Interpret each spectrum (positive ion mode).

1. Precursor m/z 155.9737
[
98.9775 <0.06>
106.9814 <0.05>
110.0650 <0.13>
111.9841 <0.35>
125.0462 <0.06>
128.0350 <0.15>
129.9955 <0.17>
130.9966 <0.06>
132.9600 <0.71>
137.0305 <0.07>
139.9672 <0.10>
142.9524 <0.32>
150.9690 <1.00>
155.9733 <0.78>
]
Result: Likely inorganic or metal-containing ion. (p = 0.80). Eluted at 0.8 min.

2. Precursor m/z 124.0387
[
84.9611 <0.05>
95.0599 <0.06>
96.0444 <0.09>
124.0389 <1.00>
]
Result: Likely formula C6H5NO2 ([M+H]+, ion C6H6NO2+). Eluted at 0.8 min.

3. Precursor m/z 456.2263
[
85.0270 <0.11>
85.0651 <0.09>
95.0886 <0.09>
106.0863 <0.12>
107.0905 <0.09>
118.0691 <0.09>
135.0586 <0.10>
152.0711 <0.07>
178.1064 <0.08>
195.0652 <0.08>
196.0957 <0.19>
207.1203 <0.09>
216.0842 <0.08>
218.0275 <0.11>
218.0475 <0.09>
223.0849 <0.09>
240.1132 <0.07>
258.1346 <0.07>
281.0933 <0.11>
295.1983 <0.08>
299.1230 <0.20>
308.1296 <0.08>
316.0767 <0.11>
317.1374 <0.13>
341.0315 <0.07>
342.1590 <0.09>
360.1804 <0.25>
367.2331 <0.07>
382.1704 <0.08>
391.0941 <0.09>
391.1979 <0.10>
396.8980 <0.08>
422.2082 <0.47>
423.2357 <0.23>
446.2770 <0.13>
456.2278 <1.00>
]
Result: By mass alone: 152.0711 C8H10NO2+, 106.0863 C4H12NO2+, 85.0651 C5H9O+. Formula: undetermined. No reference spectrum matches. Eluted at 0.8 min.

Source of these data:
Species: Mus musculus
Acquired on: maXis
Preparation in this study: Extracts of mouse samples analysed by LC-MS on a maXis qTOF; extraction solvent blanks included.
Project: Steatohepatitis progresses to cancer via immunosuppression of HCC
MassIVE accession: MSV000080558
